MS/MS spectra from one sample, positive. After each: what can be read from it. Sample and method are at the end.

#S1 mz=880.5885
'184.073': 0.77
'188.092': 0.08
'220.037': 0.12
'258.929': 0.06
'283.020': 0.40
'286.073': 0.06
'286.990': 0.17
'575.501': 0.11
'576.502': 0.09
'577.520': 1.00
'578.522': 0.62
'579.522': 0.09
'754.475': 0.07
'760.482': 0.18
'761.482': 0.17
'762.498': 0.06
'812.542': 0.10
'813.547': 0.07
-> [M+H]+ of C45H86NO13P; a weak lead is CCCCCCCCC=CCCCCCCCC(=O)OC(COC(=O)CCCCCCCCCCCCCCC)COP(=O)(O)OCCNCC1(O)OCC(O)C(O)C1O or something close to it. Class: Glycerophospholipids. (p = 0.53). Eluted at 9.1 min.
Peak formulas, by exact mass: m/z 184.073 C5H15NO4P+; m/z 188.092 C8H14NO4+; m/z 220.037 C7H11NO5P+; m/z 577.520 C37H69O4+; m/z 813.547 C41H82O13P+
Chance of each structure for C45H86NO13P [M+H]+: 53% CCCCCCCCC=CCCCCCCCC(=O)OC(COC(=O)CCCCCCCCCCCCCCC)COP(=O)(O)OCCNCC1(O)OCC(O)C(O)C1O; 47% something else

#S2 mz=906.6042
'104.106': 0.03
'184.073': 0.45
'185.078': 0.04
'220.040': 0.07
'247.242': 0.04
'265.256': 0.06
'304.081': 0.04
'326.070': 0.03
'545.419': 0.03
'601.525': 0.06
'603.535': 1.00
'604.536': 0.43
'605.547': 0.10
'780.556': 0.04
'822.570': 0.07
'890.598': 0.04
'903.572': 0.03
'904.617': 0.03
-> [M+H]+ of C47H88NO13P; a weak lead is CCCCCC=CCC=CCCCCCCCC(=O)OC(COC(=O)CCCCCCCCCCCCCCCCC)COP(=O)(O)OCCNCC1(O)OCC(O)C(O)C1O or something close to it. Class: Glycerophospholipids. (p = 0.52). Eluted at 8.8 min.
Peak formulas, by exact mass: m/z 184.073 C5H15NO4P+; m/z 603.535 C39H71O4+; m/z 780.556 C44H79NO8P+
Chance of each structure for C47H88NO13P [M+H]+: 29% CCCCCC=CCC=CCCCCCCCC(=O)OC(COC(=O)CCCCCCCCCCCCCCCCC)COP(=O)(O)OCCNCC1(O)OCC(O)C(O)C1O; 71% something else

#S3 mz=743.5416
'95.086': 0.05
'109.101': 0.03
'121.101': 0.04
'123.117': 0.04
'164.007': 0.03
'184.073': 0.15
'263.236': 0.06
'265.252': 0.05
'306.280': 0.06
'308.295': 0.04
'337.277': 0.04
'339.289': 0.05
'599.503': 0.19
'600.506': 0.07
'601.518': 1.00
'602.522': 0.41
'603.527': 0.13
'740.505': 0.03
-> Composition C41H77NO8P+; not identified further. Class: Glycerophospholipids. What was isolated is the M+1 isotope of that ion. (p = 0.97). Eluted at 8.9 min.

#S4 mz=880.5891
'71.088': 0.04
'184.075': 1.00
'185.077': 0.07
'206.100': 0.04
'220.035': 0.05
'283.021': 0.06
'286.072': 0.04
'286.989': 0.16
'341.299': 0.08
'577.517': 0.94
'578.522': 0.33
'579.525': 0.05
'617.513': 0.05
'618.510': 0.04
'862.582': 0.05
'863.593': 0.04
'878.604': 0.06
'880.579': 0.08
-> Tentative composition C45H87NO13P+. Eluted at 8.5 min.

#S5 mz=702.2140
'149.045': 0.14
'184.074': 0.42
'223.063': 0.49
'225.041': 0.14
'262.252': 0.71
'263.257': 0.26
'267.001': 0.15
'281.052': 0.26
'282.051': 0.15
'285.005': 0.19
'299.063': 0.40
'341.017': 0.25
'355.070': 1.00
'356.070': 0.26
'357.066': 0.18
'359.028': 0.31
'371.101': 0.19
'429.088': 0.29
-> Fragments with one fitting formula: 149.045 C5H9O5+. Eluted at 10.1 min.

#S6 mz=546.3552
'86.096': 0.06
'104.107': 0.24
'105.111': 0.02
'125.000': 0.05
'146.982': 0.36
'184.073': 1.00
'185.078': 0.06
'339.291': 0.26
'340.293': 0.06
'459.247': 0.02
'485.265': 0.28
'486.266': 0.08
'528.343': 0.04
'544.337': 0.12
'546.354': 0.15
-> Likely formula C28H52NO7P ([M+H]+, ion C28H53NO7P+). Class: Glycerophospholipids. (p = 0.84). Eluted at 7.1 min.
Peak formulas, by exact mass: m/z 86.096 C5H12N+; m/z 104.107 C5H14NO+; m/z 125.000 C2H6O4P+; m/z 184.073 C5H15NO4P+; m/z 339.291 C21H39O3+; m/z 546.354 precursor

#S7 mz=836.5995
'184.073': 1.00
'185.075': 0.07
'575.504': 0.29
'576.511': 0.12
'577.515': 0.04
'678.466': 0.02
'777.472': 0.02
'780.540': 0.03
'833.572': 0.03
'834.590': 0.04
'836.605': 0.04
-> Tentatively the lipid PC 36:1;O3 (C44H86NO11P, [M+H]+). A better scan would help confirm this. (p = 0.58). Eluted at 8.8 min.
Peak formulas, by exact mass: m/z 184.073 C5H15NO4P+; m/z 575.504 C37H67O4+; m/z 576.511 C33H71NO4P+; m/z 836.605 precursor

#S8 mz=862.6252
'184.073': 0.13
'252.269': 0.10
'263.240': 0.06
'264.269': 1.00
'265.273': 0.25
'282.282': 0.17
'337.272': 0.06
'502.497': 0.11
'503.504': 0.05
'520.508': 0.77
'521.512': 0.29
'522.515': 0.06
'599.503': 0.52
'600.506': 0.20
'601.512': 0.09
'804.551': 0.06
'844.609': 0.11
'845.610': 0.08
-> Likely formula C46H87NO13 ([M+H]+, ion C46H88NO13+). Class: Sphingolipids. A better scan would help confirm this. (p = 0.78). Eluted at 10.1 min.
Peak formulas, by exact mass: m/z 184.073 C9H12O4+•; m/z 252.269 C17H34N+; m/z 264.269 C18H34N+; m/z 502.497 C34H64NO+; m/z 520.508 C34H66NO2+

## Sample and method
Source given for the study: food metagenome
Acquired on: maXis
Preparation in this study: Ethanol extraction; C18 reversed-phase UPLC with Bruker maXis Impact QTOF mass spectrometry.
Extract: ethanol
Material: food
Method: C18 RP-UPLC, Bruker maXis Impact QTOF
Study: ONR - Human Diet - QTOF
MassIVE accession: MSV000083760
